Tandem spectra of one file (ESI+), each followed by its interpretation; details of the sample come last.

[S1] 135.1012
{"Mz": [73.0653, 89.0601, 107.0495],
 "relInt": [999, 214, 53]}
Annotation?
Mass differences fit C2H6O to 89.0601. Assigned ions: 89.0601 C4H9O2+, 73.0653 C4H9O+. [M+H]+ of C6H14O3, probably 2-(2-Ethoxyethoxy)ethanol, CCOCCOCCO. Likely class: Organooxygen compounds. RT = 451 s.
Ranked candidates for C6H14O3 [M+H]+: 2-(2-Ethoxyethoxy)ethanol, CCOCCOCCO 0.80; something else 0.20

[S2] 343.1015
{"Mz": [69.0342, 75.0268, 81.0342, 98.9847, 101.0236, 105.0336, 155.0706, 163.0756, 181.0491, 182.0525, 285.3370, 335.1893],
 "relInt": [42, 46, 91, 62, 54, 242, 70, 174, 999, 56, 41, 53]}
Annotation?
Mass differences fit C6H10O5 to 181.0491. Assigned ions: 181.0491 C9H9O4+, 163.0756 C10H11O2+, 105.0336 C7H5O+. [M+H-H2O]+ of C15H20O10; a weak lead is COc1cc(C(=O)OCC2OC(O)C(O)C(O)C2O)cc(OC)c1O or something close to it. Likely class: Tannins. RT = 452 s.
Ranked candidates: COc1cc(C(=O)OCC2OC(O)C(O)C(O)C2O)cc(OC)c1O as [M+H-H2O]+ 0.52; Benzoic acid + 1O, 2MeO, O-Hex, COc1cc(C(=O)OC2OC(CO)C(O)C(O)C2O)cc(OC)c1O as [M+H-H2O]+ 0.09; COc1cc2cc(OC)c1OC1OC(COC2=O)C(O)C(O)C1O as [M+H]+ 0.03; something else 0.36

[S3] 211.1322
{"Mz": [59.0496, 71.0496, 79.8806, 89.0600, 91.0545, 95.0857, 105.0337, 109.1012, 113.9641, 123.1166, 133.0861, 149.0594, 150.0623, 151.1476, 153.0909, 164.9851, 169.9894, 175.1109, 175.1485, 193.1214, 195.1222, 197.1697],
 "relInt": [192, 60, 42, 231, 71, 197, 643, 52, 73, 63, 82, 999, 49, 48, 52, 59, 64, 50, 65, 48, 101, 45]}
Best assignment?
Ion C12H19O3+, likely [M+H]+ of C12H18O3; structure open. RT = 452 s

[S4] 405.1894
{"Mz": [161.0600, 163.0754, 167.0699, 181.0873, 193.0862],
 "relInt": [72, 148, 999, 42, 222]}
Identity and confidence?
Fragments: 193.0862 C11H13O3+, 167.0699 C9H11O3+, 163.0754 C10H11O2+. Ion C22H29O7+, likely [M+H]+ of C22H28O7; structure open. RT = 454 s.
Ranked candidates: COc1cc(CCC(=O)CC(O)CCc2cc(OC)c(O)c(OC)c2)ccc1O as [M+H]+ 0.30; COc1cc(CCC2CC(O)CC(c3cc(OC)c(O)c(OC)c3)O2)ccc1O as [M+H]+ 0.09; 5,5'-Dimethoxysecoisolariciresinol, COc1cc(CC(CO)C(CO)Cc2cc(OC)c(O)c(OC)c2)cc(OC)c1O as [M+H-H2O]+ 0.04; something else 0.57

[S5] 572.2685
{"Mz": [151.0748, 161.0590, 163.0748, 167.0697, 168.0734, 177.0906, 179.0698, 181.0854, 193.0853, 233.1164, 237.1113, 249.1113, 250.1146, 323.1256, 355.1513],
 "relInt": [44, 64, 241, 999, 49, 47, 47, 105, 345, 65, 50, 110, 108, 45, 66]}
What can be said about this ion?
Peaks explained: 249.1113 C14H17O4+, 193.0853 C11H13O3+, 167.0697 C9H11O3+, 163.0748 C10H11O2+. [M+NH4]+ of C27H38O12; a weak lead is Ssioriside, COc1cc(CC(CO)C(COC2OCC(O)C(O)C2O)Cc2cc(OC)c(O)c(OC)c2)cc(OC)c1O or something close to it. Likely class: Lignan glycosides. RT = 455 s.
Ranked candidates for C27H38O12 [M+NH4]+: Ssioriside, COc1cc(CC(CO)C(COC2OCC(O)C(O)C2O)Cc2cc(OC)c(O)c(OC)c2)cc(OC)c1O 0.68; something else 0.32

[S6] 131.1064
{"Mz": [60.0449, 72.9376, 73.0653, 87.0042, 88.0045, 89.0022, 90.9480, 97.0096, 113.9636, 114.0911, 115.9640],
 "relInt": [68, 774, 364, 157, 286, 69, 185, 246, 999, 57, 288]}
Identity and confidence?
Ion C7H15O2+, likely [M+H]+ of C7H14O2; structure open. Much of the strong signal is not assigned to this ion. RT = 455 s

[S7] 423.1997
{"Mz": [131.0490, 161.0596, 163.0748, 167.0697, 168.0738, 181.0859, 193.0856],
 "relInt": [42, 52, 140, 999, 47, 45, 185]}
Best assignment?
Peaks explained: 193.0856 C11H13O3+, 181.0859 C10H13O3+, 167.0697 C9H11O3+, 163.0748 C10H11O2+, 161.0596 C10H9O2+, 131.0490 C9H7O+. [M+H]+ of C22H30O8; best candidate, uncertain: 5,5'-Dimethoxysecoisolariciresinol, COc1cc(CC(CO)C(CO)Cc2cc(OC)c(O)c(OC)c2)cc(OC)c1O. Likely class: Dibenzylbutane lignans. RT = 455 s.
Ranked candidates for C22H30O8 [M+H]+: 5,5'-Dimethoxysecoisolariciresinol, COc1cc(CC(CO)C(CO)Cc2cc(OC)c(O)c(OC)c2)cc(OC)c1O 0.55; COc1cc(CC(O)C(O)CC(O)CCc2cc(OC)c(O)c(OC)c2)ccc1O 0.04; something else 0.41

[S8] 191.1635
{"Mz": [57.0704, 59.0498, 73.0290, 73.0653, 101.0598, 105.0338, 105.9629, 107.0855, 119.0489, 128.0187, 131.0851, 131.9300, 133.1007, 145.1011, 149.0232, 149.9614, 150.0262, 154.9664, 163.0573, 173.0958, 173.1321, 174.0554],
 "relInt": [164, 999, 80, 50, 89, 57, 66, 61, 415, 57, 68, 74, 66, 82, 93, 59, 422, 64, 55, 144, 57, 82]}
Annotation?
Fragments: 101.0598 C5H9O2+, 73.0290 C3H5O2+, 59.0498 C3H7O+, 57.0704 C4H9+. Tentative composition C10H23O3+. RT = 456 s.
Ranked candidates for C10H22O3 [M+H]+: 1-(1-butoxypropan-2-yloxy)propan-2-ol, CCCCOCC(C)OCC(C)O 0.26; something else 0.74

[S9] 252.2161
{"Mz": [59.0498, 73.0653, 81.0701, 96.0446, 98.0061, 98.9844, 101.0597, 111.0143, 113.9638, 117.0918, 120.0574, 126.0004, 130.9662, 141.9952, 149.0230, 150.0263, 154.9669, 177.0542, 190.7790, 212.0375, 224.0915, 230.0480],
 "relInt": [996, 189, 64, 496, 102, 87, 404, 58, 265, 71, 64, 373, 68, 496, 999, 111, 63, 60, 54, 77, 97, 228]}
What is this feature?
Not annotated. RT = 456 s

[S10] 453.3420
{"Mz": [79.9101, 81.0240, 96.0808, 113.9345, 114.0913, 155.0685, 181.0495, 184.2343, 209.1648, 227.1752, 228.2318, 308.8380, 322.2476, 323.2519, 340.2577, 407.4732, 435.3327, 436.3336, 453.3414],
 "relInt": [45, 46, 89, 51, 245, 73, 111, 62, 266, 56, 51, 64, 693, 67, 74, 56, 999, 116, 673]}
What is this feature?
Mass differences fit H2O to 435.3327. Fragment formulas: 435.3327 C24H43N4O3+, 322.2476 C18H32N3O2+, 209.1648 C12H21N2O+. [M+H]+ of C24H44N4O4; best candidate, uncertain: O=C1CCCCCNC(=O)CCCCCNC(=O)CCCCCNC(=O)CCCCCN1. RT = 457 s.
Ranked candidates for C24H44N4O4 [M+H]+: O=C1CCCCCNC(=O)CCCCCNC(=O)CCCCCNC(=O)CCCCCN1 0.62; something else 0.38

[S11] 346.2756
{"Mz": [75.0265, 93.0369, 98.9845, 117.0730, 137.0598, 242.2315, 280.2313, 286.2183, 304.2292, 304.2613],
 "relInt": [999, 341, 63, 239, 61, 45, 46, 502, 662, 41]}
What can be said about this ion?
Mass differences fit C3H6 to 304.2292. Tentative formulas, best first: C19H40NO2S+ (score 0.13, explains 75%). RT = 458 s

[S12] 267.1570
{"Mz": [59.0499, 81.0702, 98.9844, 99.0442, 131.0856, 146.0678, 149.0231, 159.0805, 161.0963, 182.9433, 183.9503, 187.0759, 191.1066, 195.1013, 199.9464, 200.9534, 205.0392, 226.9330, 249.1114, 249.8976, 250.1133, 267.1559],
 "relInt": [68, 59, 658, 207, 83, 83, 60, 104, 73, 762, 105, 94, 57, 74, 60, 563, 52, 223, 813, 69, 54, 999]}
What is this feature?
Small ions: 81.0702 C6H9+, 59.0499 C3H7O+. RT = 458 s

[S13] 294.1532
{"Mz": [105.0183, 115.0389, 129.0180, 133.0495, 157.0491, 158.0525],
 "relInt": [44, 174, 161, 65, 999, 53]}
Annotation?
Peaks explained: 157.0491 C7H9O4+, 115.0389 C5H7O3+. [M+NH4]+ of C12H20O7, probably Triethyl citrate, CCOC(=O)CC(O)(CC(=O)OCC)C(=O)OCC. Likely class: Carboxylic acids and derivatives. RT = 460 s.
Ranked candidates for C12H20O7 [M+NH4]+: Triethyl citrate, CCOC(=O)CC(O)(CC(=O)OCC)C(=O)OCC 0.88; something else 0.12

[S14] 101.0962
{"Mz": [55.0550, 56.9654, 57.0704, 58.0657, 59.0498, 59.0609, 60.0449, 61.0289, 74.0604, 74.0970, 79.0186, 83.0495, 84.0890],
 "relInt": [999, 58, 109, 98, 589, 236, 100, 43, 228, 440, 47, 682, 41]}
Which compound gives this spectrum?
Mass differences fit C3H6 to 59.0498, C2H6O to 55.0550. Fragment formulas: 59.0498 C3H7O+, 57.0704 C4H9+, 55.0550 C4H7+. Ion C6H13O+, likely [M+H]+ of C6H12O; structure open. RT = 460 s.
Ranked candidates for C6H12O [M+H]+: Methyl isobutyl ketone, CC(=O)CC(C)C 0.46; something else 0.54

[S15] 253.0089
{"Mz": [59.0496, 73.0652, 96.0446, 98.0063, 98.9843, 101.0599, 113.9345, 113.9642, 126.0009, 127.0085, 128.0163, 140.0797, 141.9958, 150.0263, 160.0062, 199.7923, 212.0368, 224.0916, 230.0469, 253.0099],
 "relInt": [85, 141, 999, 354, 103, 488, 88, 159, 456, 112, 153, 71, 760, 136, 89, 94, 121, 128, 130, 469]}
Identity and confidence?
Peaks explained: 141.9958 C5H4NO2S+, 96.0446 C5H6NO+. Likely Dipyrithione, [O-][n+]1ccccc1SSc1cccc[n+]1[O-] or a close isomer (C10H8N2O2S2, [M+H]+). Likely class: Pyridines and derivatives. RT = 460 s.
Ranked candidates for C10H8N2O2S2 [M+H]+: Dipyrithione, [O-][n+]1ccccc1SSc1cccc[n+]1[O-] 0.43; something else 0.57

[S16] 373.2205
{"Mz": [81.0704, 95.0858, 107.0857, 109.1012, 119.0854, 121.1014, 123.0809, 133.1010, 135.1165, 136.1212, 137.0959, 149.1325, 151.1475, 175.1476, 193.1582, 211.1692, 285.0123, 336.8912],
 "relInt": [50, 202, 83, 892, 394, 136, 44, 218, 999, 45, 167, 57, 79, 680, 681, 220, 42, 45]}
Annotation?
Mass differences fit C6H10O5 to 211.1692, C6H12O6 to 193.1582. Peaks explained: 211.1692 C13H23O2+, 193.1582 C13H21O+, 175.1476 C13H19+, 135.1165 C10H15+, 119.0854 C9H11+, 109.1012 C8H13+. Ion C19H33O7+, likely [M+H]+ of C19H32O7; structure open. Likely class: Fatty Acyls. RT = 460 s.
Ranked candidates for C19H32O7 [M+H]+: CC1=CC(=O)CC(C)(C)C1CCC(C)OC1OC(CO)C(O)C(O)C1O 0.12; something else 0.88

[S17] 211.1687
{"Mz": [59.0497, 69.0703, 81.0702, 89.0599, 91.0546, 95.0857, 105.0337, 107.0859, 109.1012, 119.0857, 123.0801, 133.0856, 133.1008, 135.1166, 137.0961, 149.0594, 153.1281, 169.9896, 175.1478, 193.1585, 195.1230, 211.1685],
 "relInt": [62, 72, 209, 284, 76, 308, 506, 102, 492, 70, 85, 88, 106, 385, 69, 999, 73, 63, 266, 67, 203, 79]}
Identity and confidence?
Mass differences fit 2 H2O to 175.1478. Fragment formulas: 175.1478 C13H19+, 135.1166 C10H15+, 109.1012 C8H13+, 95.0857 C7H11+. Ion C13H23O2+, likely [M+H]+ of C13H22O2; structure open. RT = 461 s

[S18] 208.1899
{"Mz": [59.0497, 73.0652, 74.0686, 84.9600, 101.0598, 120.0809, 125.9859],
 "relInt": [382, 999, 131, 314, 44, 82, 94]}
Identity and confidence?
Main product ions: 101.0598 C5H9O2+, 73.0652 C4H9O+, 59.0497 C3H7O+. Ion C10H26NO3+, likely [M+NH4]+ of C10H22O3; structure open. Likely class: Organooxygen compounds. RT = 462 s

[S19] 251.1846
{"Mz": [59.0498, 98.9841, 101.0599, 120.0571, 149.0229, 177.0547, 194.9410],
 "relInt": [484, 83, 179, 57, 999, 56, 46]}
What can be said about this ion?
Small ions: 59.0498 C3H7O+. RT = 462 s

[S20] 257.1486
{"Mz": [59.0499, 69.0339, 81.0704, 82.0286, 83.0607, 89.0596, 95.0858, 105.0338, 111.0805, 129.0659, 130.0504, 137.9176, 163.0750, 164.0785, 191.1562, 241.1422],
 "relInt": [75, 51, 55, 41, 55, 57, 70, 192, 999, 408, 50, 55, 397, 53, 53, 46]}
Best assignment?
Fragment formulas: 129.0659 C5H9N2O2+, 111.0805 C7H11O+. Tentative composition C12H21N2O4+. RT = 463 s.
Ranked candidates for C12H20N2O4 [M+H]+: N(2)-[(2E)-3-methylhex-2-enoyl]-glutamine, CCCC(C)=CC(=O)NC(CCC(N)=O)C(=O)O 0.12; COC1(OCC2CCCCC2=O)N=NC(C)(C)O1 0.04; something else 0.84

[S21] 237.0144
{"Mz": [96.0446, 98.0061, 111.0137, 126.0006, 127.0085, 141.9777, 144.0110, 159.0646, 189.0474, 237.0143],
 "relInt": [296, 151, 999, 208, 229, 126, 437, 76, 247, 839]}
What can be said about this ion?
Peaks explained: 189.0474 C10H9N2S+, 96.0446 C5H6NO+. Tentative composition C10H9N2OS2+. Likely class: Pyridines and derivatives. RT = 464 s.
Ranked candidates for C10H8N2OS2 [M+H]+: 1-oxido-2-(pyridin-2-yldisulfanyl)pyridin-1-ium, [O-][n+]1ccccc1SSc1ccccn1 0.17; 2-pyridin-2-ylsulfinylsulfanylpyridine, [O-][S+](Sc1ccccn1)c1ccccn1 0.07; something else 0.76

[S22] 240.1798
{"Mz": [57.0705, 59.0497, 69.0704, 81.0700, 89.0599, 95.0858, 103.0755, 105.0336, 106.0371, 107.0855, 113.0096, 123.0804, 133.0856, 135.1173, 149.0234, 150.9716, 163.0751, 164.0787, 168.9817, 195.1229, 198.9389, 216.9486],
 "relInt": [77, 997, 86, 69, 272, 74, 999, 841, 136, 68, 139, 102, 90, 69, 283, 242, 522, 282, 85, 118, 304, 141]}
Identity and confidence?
Mass differences fit C2H7N to 195.1229. [M+NH4]+ of C10H22O5, probably Tetraglyme, COCCOCCOCCOCCOC. RT = 465 s

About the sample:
Organisms in the study include: Bacteria, Fungi
Instrument: Q Exactive Plus
Setting: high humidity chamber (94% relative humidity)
Material: building material coupon swab
Title: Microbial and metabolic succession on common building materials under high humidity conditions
